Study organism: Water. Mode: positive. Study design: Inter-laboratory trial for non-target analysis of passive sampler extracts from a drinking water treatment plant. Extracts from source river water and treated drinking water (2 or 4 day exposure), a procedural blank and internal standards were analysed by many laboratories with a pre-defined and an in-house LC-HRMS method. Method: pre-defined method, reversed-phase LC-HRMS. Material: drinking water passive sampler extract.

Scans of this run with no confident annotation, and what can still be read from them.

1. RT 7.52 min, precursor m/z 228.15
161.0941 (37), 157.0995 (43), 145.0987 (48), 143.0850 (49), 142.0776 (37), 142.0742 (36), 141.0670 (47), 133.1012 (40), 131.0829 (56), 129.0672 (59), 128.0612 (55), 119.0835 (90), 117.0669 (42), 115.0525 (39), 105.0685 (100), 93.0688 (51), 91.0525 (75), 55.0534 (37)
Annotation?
Small ions: 133.1012 C10H13+. No confident formula. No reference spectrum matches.

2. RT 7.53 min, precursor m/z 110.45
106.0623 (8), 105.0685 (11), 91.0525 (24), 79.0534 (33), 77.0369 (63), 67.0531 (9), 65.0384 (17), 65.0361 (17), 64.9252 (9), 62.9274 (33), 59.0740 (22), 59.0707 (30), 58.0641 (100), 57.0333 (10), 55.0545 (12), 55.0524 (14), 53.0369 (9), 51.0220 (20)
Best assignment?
No confident formula. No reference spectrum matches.

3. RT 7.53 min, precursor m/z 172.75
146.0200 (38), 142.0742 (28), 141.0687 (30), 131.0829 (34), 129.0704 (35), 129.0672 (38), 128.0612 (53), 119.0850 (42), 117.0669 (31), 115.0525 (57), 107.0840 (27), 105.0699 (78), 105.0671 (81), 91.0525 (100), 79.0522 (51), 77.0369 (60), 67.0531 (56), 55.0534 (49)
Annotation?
No confident formula. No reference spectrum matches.

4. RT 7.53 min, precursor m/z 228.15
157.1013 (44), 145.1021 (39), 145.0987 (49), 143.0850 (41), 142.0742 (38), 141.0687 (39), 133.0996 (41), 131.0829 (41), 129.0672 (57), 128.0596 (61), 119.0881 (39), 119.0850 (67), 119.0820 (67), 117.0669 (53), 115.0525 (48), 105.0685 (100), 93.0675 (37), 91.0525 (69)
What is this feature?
Small ions: 157.1013 C12H13+. No confident formula. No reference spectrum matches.

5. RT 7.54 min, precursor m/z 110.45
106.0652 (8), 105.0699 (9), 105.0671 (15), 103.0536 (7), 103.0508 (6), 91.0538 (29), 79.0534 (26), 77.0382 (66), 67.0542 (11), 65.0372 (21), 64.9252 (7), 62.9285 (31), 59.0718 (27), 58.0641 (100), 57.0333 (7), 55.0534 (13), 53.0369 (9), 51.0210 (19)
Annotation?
No confident formula. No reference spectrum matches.

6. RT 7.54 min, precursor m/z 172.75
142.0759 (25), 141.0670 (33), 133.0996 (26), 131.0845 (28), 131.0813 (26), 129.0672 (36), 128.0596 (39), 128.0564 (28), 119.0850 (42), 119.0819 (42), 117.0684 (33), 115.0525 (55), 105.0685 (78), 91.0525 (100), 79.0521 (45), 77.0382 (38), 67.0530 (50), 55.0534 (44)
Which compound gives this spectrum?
No confident formula. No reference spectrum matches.

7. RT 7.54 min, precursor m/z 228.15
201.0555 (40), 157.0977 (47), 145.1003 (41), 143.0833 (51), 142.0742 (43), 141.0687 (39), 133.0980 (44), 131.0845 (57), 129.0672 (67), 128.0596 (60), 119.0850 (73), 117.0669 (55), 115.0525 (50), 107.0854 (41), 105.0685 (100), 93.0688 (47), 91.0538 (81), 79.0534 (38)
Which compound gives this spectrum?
Small ions: 107.0854 C8H11+. No confident formula. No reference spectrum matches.

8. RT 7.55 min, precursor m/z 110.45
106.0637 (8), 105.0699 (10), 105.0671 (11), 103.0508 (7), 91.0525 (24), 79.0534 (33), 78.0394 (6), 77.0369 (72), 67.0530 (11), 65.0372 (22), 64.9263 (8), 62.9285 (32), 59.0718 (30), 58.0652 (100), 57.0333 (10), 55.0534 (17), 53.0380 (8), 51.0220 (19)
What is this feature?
No confident formula. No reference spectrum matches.

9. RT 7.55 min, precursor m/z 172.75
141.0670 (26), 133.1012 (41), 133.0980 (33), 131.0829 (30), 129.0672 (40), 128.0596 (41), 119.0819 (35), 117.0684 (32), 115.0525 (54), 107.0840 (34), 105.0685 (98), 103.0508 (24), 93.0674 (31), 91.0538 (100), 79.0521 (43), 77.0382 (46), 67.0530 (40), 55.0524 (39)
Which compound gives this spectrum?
No confident formula. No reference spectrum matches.

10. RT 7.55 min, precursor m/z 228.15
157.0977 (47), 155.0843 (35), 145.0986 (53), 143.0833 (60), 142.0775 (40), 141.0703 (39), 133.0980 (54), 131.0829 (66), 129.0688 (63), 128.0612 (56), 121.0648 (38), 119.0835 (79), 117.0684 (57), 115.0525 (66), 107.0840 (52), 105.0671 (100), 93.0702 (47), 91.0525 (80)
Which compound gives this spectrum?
Small ions: 141.0703 C11H9+, 93.0702 C7H9+. No confident formula. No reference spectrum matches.

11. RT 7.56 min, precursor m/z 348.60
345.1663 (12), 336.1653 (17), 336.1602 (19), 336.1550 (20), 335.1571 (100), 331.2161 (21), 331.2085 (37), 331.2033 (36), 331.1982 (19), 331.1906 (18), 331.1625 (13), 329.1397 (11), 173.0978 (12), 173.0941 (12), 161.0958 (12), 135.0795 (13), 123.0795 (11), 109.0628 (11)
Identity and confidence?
No confident formula. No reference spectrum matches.

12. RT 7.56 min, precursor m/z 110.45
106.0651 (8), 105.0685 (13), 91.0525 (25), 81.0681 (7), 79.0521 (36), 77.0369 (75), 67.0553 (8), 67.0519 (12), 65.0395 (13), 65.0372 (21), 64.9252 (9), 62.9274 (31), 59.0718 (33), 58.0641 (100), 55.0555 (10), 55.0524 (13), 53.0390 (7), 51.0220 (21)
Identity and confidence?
No confident formula. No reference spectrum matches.

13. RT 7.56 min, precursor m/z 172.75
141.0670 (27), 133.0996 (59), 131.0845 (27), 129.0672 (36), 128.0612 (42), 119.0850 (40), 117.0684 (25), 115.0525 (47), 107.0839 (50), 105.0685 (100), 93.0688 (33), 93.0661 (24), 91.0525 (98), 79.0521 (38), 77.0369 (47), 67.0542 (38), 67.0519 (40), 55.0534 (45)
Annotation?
No confident formula. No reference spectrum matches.

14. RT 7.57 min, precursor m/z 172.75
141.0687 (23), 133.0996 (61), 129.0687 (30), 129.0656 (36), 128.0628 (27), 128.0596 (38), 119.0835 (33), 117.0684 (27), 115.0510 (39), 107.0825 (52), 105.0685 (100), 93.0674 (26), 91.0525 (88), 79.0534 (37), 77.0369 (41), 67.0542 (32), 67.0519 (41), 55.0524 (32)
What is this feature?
No confident formula. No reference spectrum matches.

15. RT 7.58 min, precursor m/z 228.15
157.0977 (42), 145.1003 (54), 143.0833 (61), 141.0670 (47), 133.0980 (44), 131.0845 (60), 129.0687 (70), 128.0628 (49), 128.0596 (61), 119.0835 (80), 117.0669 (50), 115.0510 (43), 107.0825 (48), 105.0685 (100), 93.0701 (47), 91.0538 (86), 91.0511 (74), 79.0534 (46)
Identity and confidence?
Small ions: 93.0701 C7H9+. No confident formula. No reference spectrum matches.

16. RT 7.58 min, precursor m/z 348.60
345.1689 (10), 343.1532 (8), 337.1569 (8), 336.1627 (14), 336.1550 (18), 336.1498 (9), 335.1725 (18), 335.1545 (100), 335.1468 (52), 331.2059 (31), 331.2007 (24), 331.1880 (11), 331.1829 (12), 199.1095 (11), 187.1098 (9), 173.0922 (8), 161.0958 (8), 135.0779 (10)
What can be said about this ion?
No confident formula. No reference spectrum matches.

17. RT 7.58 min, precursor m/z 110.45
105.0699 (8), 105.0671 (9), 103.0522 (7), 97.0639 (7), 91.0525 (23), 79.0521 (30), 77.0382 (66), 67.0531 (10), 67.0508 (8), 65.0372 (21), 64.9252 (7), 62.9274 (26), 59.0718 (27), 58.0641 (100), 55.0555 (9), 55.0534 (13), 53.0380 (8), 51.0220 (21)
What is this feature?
No confident formula. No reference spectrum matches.

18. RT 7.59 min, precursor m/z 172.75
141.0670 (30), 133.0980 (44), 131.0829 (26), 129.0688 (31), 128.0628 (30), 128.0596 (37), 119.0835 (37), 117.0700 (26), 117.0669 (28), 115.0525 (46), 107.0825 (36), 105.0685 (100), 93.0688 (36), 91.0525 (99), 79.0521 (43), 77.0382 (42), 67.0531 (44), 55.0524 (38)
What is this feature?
No confident formula. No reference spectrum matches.

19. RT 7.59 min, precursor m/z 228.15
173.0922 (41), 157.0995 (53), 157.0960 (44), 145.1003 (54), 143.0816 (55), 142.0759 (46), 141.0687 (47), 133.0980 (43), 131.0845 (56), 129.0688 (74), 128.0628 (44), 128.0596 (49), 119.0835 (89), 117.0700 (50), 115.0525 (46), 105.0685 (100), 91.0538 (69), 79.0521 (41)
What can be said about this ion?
Small ions: 117.0700 C9H9+, 91.0538 C7H7+. No confident formula. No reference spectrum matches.

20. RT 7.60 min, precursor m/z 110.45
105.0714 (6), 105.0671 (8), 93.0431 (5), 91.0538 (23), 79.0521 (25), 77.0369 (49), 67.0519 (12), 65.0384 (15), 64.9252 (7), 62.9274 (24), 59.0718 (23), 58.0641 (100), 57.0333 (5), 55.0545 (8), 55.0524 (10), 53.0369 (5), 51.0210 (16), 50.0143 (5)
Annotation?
No confident formula. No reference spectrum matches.

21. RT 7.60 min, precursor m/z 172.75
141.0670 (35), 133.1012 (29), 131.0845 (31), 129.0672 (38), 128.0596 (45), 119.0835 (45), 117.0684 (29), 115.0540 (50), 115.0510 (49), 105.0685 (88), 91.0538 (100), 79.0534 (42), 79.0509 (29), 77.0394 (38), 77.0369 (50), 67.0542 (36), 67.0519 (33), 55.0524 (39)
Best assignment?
No confident formula. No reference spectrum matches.

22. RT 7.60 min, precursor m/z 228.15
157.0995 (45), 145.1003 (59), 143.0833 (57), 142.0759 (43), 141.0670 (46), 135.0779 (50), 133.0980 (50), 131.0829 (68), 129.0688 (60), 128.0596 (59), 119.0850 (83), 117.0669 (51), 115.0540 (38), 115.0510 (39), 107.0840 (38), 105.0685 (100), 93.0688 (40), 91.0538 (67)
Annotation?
Small ions: 115.0540 C9H7+, 91.0538 C7H7+. No confident formula. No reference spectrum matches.

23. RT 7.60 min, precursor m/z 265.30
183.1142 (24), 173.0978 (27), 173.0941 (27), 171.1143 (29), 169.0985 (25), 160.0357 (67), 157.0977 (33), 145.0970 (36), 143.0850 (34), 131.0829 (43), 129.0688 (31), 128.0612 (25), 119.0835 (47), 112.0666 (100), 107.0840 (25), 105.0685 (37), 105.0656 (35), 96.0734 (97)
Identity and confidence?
No confident formula. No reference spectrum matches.

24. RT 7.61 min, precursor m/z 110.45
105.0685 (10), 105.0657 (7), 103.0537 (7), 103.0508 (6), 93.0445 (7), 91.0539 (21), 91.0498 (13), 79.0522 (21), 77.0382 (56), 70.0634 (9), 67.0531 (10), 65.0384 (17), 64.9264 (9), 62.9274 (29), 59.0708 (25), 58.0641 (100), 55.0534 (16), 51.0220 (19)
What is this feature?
No confident formula. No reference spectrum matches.

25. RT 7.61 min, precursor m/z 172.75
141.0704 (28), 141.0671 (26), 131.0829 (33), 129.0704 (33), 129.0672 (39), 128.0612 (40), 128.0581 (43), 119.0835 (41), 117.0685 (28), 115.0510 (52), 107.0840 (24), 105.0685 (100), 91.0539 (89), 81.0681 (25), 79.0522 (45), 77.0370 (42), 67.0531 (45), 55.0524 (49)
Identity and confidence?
No confident formula. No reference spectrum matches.
